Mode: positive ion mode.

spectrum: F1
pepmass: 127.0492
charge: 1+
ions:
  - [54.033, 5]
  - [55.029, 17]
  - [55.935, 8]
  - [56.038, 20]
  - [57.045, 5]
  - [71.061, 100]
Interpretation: Ion C5H7N2O2+, likely [M+H]+ of C5H6N2O2; structure open. It comes off at 0.5 min.
Assigned peaks: 71.061: C3H7N2+ (loss of C2O2); 57.045: C2H5N2+ (loss of C3H2O2); 55.029: C2H3N2+ (loss of C3H4O2); 54.033: C3H4N+ (loss of C2H3NO2)

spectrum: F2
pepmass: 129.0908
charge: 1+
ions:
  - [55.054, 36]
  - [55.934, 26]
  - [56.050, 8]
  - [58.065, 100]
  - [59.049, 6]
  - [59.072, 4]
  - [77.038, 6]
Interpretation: Ion C7H13O2+, likely [M+H]+ of C7H12O2; structure open. Much of the strong signal is not assigned to this ion. It comes off at 0.6 min.

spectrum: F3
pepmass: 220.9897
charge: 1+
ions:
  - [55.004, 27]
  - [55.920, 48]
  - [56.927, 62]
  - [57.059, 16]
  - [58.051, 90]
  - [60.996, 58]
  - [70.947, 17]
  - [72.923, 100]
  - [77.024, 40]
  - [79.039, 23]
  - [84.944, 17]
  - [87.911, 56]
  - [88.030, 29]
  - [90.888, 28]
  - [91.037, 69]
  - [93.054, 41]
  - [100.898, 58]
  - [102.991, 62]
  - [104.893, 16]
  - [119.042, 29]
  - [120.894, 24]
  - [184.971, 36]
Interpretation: Losses from the precursor: 2 H2O to 184.971. It comes off at 0.9 min.

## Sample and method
Study organism: Marine sponges, algae and tunicates
Study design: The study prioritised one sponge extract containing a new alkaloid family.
Sample: material: marine sponge n-BuOH extract; method: UPLC-QTOF MS/MS, Agilent 6545; extract: n-BuOH partition of EtOH extract
Dataset: Marine Specimens Lab
MassIVE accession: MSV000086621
